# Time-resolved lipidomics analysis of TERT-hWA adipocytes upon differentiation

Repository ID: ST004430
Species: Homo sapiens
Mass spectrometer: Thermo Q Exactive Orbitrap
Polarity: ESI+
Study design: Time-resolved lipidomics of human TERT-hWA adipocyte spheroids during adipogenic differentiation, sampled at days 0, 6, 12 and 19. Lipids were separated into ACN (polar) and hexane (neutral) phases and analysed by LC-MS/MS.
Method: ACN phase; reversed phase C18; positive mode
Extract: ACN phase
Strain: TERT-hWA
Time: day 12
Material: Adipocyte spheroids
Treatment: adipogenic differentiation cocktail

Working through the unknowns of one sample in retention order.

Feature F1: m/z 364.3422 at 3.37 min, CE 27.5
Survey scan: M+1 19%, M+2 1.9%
57.0707:271[C4H9+] 85.1018:240[C6H13+] 89.0603:886 90.9773:600 133.0864:203 151.0967:999[C6H15O4+] 164.9208:429 251.0475:269 252.0505:236 306.8517:786
Assignment: Tentatively 2-[2-(2-tetradecoxyethoxy)ethoxy]ethanol, CCCCCCCCCCCCCCOCCOCCOCCO or a related isomer (C20H42O4, [M+NH4]+). (p = 0.59).
Chance of each structure for C20H42O4 [M+NH4]+: 0.59 2-[2-(2-tetradecoxyethoxy)ethoxy]ethanol, CCCCCCCCCCCCCCOCCOCCOCCO; 0.41 other

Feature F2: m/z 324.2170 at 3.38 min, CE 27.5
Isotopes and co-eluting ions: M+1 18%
97.0080:465 127.1665:106 149.0235:999[C8H5O3+] 209.0811:204[C11H13O4+] 310.3317:94 321.8142:110
Assignment: Likely formula C18H26O4 ([M+NH4]+, ion C18H30NO4+). A better scan would help confirm this. (p = 0.88)

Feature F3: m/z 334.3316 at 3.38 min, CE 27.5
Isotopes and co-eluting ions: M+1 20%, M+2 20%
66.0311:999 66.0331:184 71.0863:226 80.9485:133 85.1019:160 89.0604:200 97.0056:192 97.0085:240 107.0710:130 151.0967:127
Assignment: Low-mass fragments fit 107.0710 C4H11O3+, 89.0604 C4H9O2+. Possible markers: 89.0604 (polyethylene glycol unit).

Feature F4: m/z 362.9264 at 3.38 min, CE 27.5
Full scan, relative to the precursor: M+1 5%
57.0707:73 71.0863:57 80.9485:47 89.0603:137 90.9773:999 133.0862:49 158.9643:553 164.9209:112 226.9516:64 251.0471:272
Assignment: Probably not a sample metabolite as such: salt cluster ion, C5H5O10Na6+. (p = 0.94)

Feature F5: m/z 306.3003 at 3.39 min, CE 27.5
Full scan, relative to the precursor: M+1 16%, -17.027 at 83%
57.0707:389[C4H9+] 71.0863:508[C5H11+] 85.1018:265[C6H13+] 89.0603:233 90.9773:74 97.0074:99 107.0708:478[C4H11O3+] 164.9208:999 167.1281:58 219.1744:281
Assignment: Likely formula C17H36O3 ([M+NH4]+, ion C17H40NO3+). (p = 0.82).
Chance of each structure for C17H36O3 [M+NH4]+: 0.22 2-(2-tridecoxyethoxy)ethanol, CCCCCCCCCCCCCOCCOCCO; 0.04 2-[2-(11-methyldodecoxy)ethoxy]ethanol, CC(C)CCCCCCCCCCOCCOCCO; 0.74 other

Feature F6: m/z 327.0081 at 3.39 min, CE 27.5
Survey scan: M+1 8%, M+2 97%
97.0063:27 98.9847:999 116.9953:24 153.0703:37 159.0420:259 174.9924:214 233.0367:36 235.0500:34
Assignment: Best ion formula, uncertain: C9H19Cl3O4P+.

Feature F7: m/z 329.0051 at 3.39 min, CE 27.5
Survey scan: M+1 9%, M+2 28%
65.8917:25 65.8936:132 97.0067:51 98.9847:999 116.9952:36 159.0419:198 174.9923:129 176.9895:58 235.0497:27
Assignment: Best ion formula, uncertain: C9H19Cl3O4P+. The selected precursor is its M+2 isotope peak.

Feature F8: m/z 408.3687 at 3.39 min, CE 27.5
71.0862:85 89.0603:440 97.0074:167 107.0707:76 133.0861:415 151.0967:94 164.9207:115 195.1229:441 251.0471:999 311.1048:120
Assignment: Best ion formula, uncertain: C22H50NO5+. Much of the strong signal is not assigned to this ion. The spectrum may be mixed.

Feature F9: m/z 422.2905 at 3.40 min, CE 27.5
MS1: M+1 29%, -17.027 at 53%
57.0707:264[C4H9+] 71.0863:570[C5H11+] 80.9485:181 82.9455:272 90.9772:341 127.1121:454[C8H15O+] 149.0236:999[C8H5O3+] 158.9643:230 209.0811:263[C11H13O4+] 218.9201:224
Assignment: Best ion formula, uncertain: C24H40NO5+. (p = 0.60)

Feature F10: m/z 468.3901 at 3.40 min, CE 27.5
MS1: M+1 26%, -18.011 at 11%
65.9928:281 65.9948:532 80.9485:217 89.0603:999 90.9775:141 97.0066:270 128.9539:255 133.0862:941 177.1124:382 283.1756:272[C12H27O7+]
Assignment: Likely formula C24H50O7 ([M+NH4]+, ion C24H54NO7+). Class: Organooxygen compounds. (p = 0.71).
Chance of each structure for C24H50O7 [M+NH4]+: 0.14 Hexaethylene glycol monododecyl ether, CCCCCCCCCCCCOCCOCCOCCOCCOCCOCCO; 0.10 CCCCCCCCCCC(C)OCCOCCOCCOCCOCCOCCO (in silico); 0.05 CC(C)CC(C)CC(CC(C)C)OCCOCCOCCOCCOCCOCCO; 0.71 other

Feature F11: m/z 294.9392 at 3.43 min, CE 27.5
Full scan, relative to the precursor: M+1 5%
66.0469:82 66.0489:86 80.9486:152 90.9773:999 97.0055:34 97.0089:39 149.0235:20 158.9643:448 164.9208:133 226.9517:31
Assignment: Likely inorganic or metal-containing ion. (p = 0.80)

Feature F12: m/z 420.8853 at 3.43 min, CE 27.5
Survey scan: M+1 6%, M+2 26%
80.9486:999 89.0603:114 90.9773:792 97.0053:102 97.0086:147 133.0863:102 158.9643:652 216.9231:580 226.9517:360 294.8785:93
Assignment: Likely inorganic or metal-containing ion. (p = 0.80)

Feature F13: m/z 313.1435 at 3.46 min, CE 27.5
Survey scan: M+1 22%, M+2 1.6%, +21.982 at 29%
57.0708:36 59.0500:35 91.0549:999[C7H7+] 149.0236:298[C8H5O3+] 159.0209:57 191.0706:48[C11H11O3+] 209.0811:58[C11H13O4+] 215.0835:54 275.1413:23
Assignment: [M+H]+ of C19H20O4; probably Benzyl butyl phthalate, CCCCOC(=O)c1ccccc1C(=O)OCc1ccccc1 or a near isomer. Class: Benzene and substituted derivatives. (p = 0.83).
Chance of each structure for C19H20O4 [M+H]+: 0.83 Benzyl butyl phthalate, CCCCOC(=O)c1ccccc1C(=O)OCc1ccccc1; 0.17 other

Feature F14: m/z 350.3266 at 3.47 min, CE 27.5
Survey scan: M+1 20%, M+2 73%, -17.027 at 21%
57.0708:262[C4H9+] 66.0448:320 71.0863:245[C5H11+] 85.1019:210[C6H13+] 89.0603:812 97.0065:92 107.0708:115[C4H11O3+] 133.0864:198 151.0968:999[C6H15O4+] 164.9208:215
Assignment: Tentatively 2-[2-(2-tridecoxyethoxy)ethoxy]ethanol, CCCCCCCCCCCCCOCCOCCOCCO or a related isomer (C19H40O4, [M+NH4]+). (p = 0.55).
Chance of each structure for C19H40O4 [M+NH4]+: 0.55 2-[2-(2-tridecoxyethoxy)ethoxy]ethanol, CCCCCCCCCCCCCOCCOCCOCCO; 0.07 2-[2-[2-(11-methyldodecoxy)ethoxy]ethoxy]ethanol, CC(C)CCCCCCCCCCOCCOCCOCCO; 0.38 other

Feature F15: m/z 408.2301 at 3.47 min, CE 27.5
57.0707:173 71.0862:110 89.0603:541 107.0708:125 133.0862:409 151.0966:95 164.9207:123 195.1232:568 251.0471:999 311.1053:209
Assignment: Low-mass fragments fit 151.0966 C6H15O4+, 133.0862 C6H13O3+, 107.0708 C4H11O3+, 89.0603 C4H9O2+. Possible markers: 133.0862 (polyethylene glycol unit), 89.0603 (polyethylene glycol unit). The spectrum may be mixed.
